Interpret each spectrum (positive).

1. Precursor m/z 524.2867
313.2163 999 C21H29O2+
314.2197 243
331.2269 189 C21H31O3+
287.2007 103 C19H27O2+
454.3319 89
489.2486 64 C27H37O8+
95.0856 63 C7H11+
217.1224 57 C14H17O2+
191.1071 53 C12H15O2+
81.0701 53 C6H9+
141.0187 52 C6H5O4+
205.1226 52 C13H17O2+
332.2303 49
193.1228 49 C12H17O2+
325.2163 43 C22H29O2+
-> Ion C27H42NO9+, likely [M+NH4]+ of C27H38O9; structure open. (p = 0.73). Retention time: 4.5 min.

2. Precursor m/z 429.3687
84.0809 999 C5H10N+
129.1025 733 C6H13N2O+
130.0867 425 C6H12NO2+
411.3585 417 C24H47N2O3+
357.2701 378
147.1131 264 C6H15N2O2+
429.3690 247 C24H49N2O4+ (precursor)
375.2805 129
412.3613 111
358.2729 103
356.2671 70
85.0843 62
230.1213 52
355.2642 49
-> Tentatively 6-amino-2-(12-hydroxyoctadecanoylamino)hexanoic acid, CCCCCCC(O)CCCCCCCCCCC(=O)NC(CCCCN)C(=O)O or a related isomer (C24H48N2O4, [M+H]+). Class: Carboxylic acids and derivatives. (p = 0.52). Retention time: 4.4 min.
Candidates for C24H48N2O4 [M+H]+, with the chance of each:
- 0.25 6-amino-2-(12-hydroxyoctadecanoylamino)hexanoic acid, CCCCCCC(O)CCCCCCCCCCC(=O)NC(CCCCN)C(=O)O
- 0.03 CCCCCCC(O)CCCCCCCCCCC(=O)NCCCCC(N)C(=O)O (in silico)
- 0.72 something else

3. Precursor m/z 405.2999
369.2791 999 C25H37O2+
370.2824 372
213.1641 234 C16H21+
337.2527 179 C24H33O+
159.1171 140 C12H15+
227.1432 132
107.0857 131 C8H11+
95.0856 129 C7H11+
145.1015 128 C11H13+
147.1172 127 C11H15+
319.2421 115 C24H31+
387.2900 106 C25H39O3+
119.0859 105 C9H11+
133.1015 103 C10H13+
199.1486 102 C15H19+
115.0756 99 C6H11O2+
227.1795 98 C17H23+
105.0701 89 C8H9+
81.0701 85 C6H9+
161.1325 81 C12H17+
121.1016 77 C9H13+
123.0807 70 C8H11O+
209.1328 66 C16H17+
211.1487 63 C16H19+
109.1014 61 C8H13+
173.1330 60 C13H17+
185.1332 57 C14H17+
135.1169 53 C10H15+
-> [M+H]+ of C25H40O4; probably COC(=O)CCC(C)C1CCC2C3CC(=O)C4CC(O)CCC4(C)C3CCC12C or a near isomer. Class: Steroids and steroid derivatives. (p = 0.81). Retention time: 4.9 min.
Candidates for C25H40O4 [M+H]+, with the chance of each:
- 0.24 COC(=O)CCC(C)C1CCC2C3C(=O)CC4CC(O)CCC4(C)C3CCC12C
- 0.08 COC(=O)CCC(C)C1CCC2C3CC(=O)C4CC(O)CCC4(C)C3CCC12C
- 0.68 something else

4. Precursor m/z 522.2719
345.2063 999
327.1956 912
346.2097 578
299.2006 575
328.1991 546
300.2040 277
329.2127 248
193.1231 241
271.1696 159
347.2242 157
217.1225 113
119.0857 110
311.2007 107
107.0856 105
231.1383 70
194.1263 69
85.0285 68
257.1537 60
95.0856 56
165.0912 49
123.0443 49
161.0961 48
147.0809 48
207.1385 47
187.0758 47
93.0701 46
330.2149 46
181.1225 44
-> Fragments with one fitting formula: 119.0857 C9H11+, 107.0856 C8H11+, 95.0856 C7H11+, 85.0285 C4H5O2+. Formula: undetermined. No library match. Retention time: 4.7 min.

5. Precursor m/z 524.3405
122.0273 999 C3H8NO2S+
349.2888 371 C26H37+
313.2163 227 C21H29O2+
331.2268 198 C21H31O3+
81.0701 178 C6H9+
367.2996 178 C26H39O+
95.0856 165 C7H11+
201.1643 154 C15H21+
135.1172 153 C10H15+
147.1170 131 C11H15+
253.1951 123 C19H25+
121.1015 119 C9H13+
145.0685 118 C7H13OS+
126.0222 118 C2H8NO3S+
185.1330 115 C14H17+
145.1017 106 C11H13+
109.1014 102 C8H13+
368.3027 100
149.1325 99 C11H17+
399.2724 96 C26H39OS+
506.3287 93 C29H48NO4S+
91.8886 91
91.0543 88 C7H7+
330.2140 86
111.0804 84 C7H11O+
93.0700 79 C7H9+
91.8911 78
107.0858 78 C8H11+
-> Ion C29H50NO5S+, likely [M+H]+ of C29H49NO5S; structure open. Class: Steroids and steroid derivatives. (p = 0.76). Retention time: 4.1 min.

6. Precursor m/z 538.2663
345.2063 999 C21H29O4+
327.1958 705 C21H27O3+
299.2009 315 C20H27O2+
346.2098 287
328.1989 172
193.1229 136 C12H17O2+
207.1385 74 C13H19O2+
300.2040 62
235.1692 60 C15H23O2+
233.1538 53 C15H21O2+
85.0285 53 C4H5O2+
217.1226 43 C14H17O2+
165.0912 42 C10H13O2+
-> Tentative composition C27H40NO10+. (p = 0.66). Retention time: 4.8 min.
Candidates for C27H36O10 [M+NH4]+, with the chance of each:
- 0.43 CCCCCc1cc(O)c2c(c1)OC(C)(C)C1CCC(C(=O)OC3OC(C(=O)O)C(O)C(O)C3O)=CC21
- 0.04 CCCCCc1cc(OC2OC(C(=O)O)C(O)C(O)C2O)c2c(c1)OC(C)(C)C1CCC(C(=O)O)=CC21
- 0.53 something else

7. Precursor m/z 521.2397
345.2064 999 C21H29O4+
327.1957 977 C21H27O3+
299.2008 537 C20H27O2+
346.2097 239
328.1990 220
193.1230 180 C12H17O2+
300.2042 134
119.0859 89 C9H11+
329.2130 67 C21H29O3+
271.1695 66 C18H23O2+
311.2011 62 C21H27O2+
229.1225 53 C15H17O2+
85.0286 50 C4H5O2+
165.0912 50 C10H13O2+
231.1383 43 C15H19O2+
207.1387 41 C13H19O2+
-> Tentatively CCCCCc1cc(O)c2c(c1)OC(C)(C)C1CCC(C(=O)OC3OC(C(=O)O)C(O)C(O)C3O)=CC21 or a related isomer (C27H36O10, [M+H]+). (p = 0.50). Retention time: 4.8 min.
Candidates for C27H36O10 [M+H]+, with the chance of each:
- 0.42 CCCCCc1cc(O)c2c(c1)OC(C)(C)C1CCC(C(=O)OC3OC(C(=O)O)C(O)C(O)C3O)=CC21
- 0.05 CCCCCc1cc(OC2OC(C(=O)O)C(O)C(O)C2O)c2c(c1)OC(C)(C)C1CCC(C(=O)O)=CC21
- 0.53 something else

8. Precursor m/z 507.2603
313.2164 999 C21H29O2+
331.2272 369 C21H31O3+
193.1229 303 C12H17O2+
315.2322 212 C21H31O2+
314.2201 170
95.0857 141 C7H11+
257.1547 140 C17H21O2+
81.0701 125 C6H9+
217.1223 120 C14H17O2+
109.1013 111 C8H13+
219.1385 107 C14H19O2+
233.1535 100 C15H21O2+
133.1016 91 C10H13+
454.3323 82
271.1692 80 C18H23O2+
107.0857 78 C8H11+
93.0700 70 C7H9+
135.1174 67 C10H15+
91.8896 66
126.0222 64
332.2305 63
159.1170 60 C12H15+
121.1014 59 C9H13+
147.1173 58 C11H15+
231.1381 53 C15H19O2+
201.1642 49 C15H21+
145.1017 47 C11H13+
187.1489 46 C14H19+
-> Tentative composition C27H39O9+. (p = 0.80). Retention time: 4.6 min.

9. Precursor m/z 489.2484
313.2164 999 C21H29O2+
314.2197 240
81.0701 142 C6H9+
95.0856 88 C7H11+
217.1225 69 C14H17O2+
231.1379 46 C15H19O2+
193.1230 44 C12H17O2+
325.2164 43 C22H29O2+
-> Tentative composition C27H37O8+. (p = 0.77). Retention time: 4.5 min.

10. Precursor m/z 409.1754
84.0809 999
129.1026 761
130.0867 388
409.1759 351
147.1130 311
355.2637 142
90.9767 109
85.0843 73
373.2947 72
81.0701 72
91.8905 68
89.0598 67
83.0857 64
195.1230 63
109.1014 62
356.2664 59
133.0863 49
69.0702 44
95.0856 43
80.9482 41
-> Fragments with one fitting formula: 147.1130 C6H15N2O2+, 130.0867 C6H12NO2+, 129.1026 C6H13N2O+, 109.1014 C8H13+, 89.0598 C4H9O2+, 84.0809 C5H10N+, 83.0857 C6H11+, 81.0701 C6H9+. Often a marker: 84.0809 (lysine or pipecolate immonium); isomers are possible. Ranked ion formulas (unconfirmed): C23H25N2O5+ (70% of fragment height). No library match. Retention time: 4.7 min.

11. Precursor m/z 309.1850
294.1616 999 C20H22O2+•
209.1176 250
237.1122 241
295.1647 227
309.1851 161 C21H25O2+ (precursor)
255.1232 43
-> Tentative composition C21H25O2+. (p = 0.80). Retention time: 4.5 min.

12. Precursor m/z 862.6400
369.2790 999 C25H37O2+
387.2896 763 C25H39O3+
370.2826 245
388.2929 181
337.2534 108 C24H33O+
319.2423 76 C24H31+
405.2998 76 C25H41O4+
227.1428 63 C16H19O+
159.1171 50 C12H15+
440.3370 49 C25H46NO5+
209.1328 45 C16H17+
415.2810 41
-> [2M+NH4]+ of C25H42O5; probably Cholic Acid, Methyl Ester, COC(=O)CCC(C)C1CCC2C3C(O)CC4CC(O)CCC4(C)C3CC(O)C12C or a near isomer. Class: Steroids and steroid derivatives. Another ion of the same compound would help confirm this. (p = 0.78). Retention time: 4.9 min.

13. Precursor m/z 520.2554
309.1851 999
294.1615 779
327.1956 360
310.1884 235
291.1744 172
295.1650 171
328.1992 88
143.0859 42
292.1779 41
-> Formula: undetermined. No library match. Retention time: 4.5 min.

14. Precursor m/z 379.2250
95.0856 999 C7H11+
263.2371 892 C18H31O+
81.0701 822 C6H9+
67.0546 434 C5H7+
109.1014 379 C8H13+
245.2259 373 C18H29+
361.2141 237 C20H34KO3+
93.0701 224 C7H9+
121.1014 204 C9H13+
97.1013 201 C7H13+
83.0858 189 C6H11+
69.0703 181 C5H9+
149.1328 179 C11H17+
55.0548 164 C4H7+
91.8901 155
135.1173 155 C10H15+
91.0543 152 C7H7+
98.9843 149 C2H4KO2+
133.1013 148 C10H13+
137.1329 135 C10H17+
161.1326 135 C12H17+
127.1121 117 C8H15O+
123.1171 115 C9H15+
264.2410 110
57.0704 107 C4H9+
147.1174 107 C11H15+
363.2529 98
119.0860 96 C9H11+
-> Tentative composition C20H36KO4+. Another ion of the same compound would help confirm this. (p = 0.65). Retention time: 4.6 min.

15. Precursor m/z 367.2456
367.2457 999 C19H36NaO5+ (precursor)
85.0285 646 C4H5O2+
60.0813 132
89.0598 131
177.0549 105
95.0857 63 C7H11+
91.8907 61
57.0704 55 C4H9+
100.0757 52
310.2750 49
90.9767 49
197.0819 45
91.8881 45
109.1014 42 C8H13+
156.0932 42
285.1125 40
319.0798 36
195.8785 36
133.0268 34
81.0701 33 C6H9+
145.0872 33 C7H13O3+
174.9314 32
83.9668 31
189.1643 31 C14H21+
53.0643 26
66.0999 26
-> Tentatively bempedoic acid, CC(C)(CCCCCC(O)CCCCCC(C)(C)C(=O)O)C(=O)O or a related isomer (C19H36O5, [M+Na]+). Class: Fatty Acyls. This scan alone may not settle the call. (p = 0.59). Retention time: 4.7 min.
Candidates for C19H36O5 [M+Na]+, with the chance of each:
- 0.59 bempedoic acid, CC(C)(CCCCCC(O)CCCCCC(C)(C)C(=O)O)C(=O)O
- 0.41 something else

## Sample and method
Sample origin: Homo sapiens
MS platform: Q Exactive
Preparation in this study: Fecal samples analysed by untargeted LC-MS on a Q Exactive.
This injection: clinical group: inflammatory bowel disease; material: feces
Data set: IBD Stool Samples Metabolomics
Accession: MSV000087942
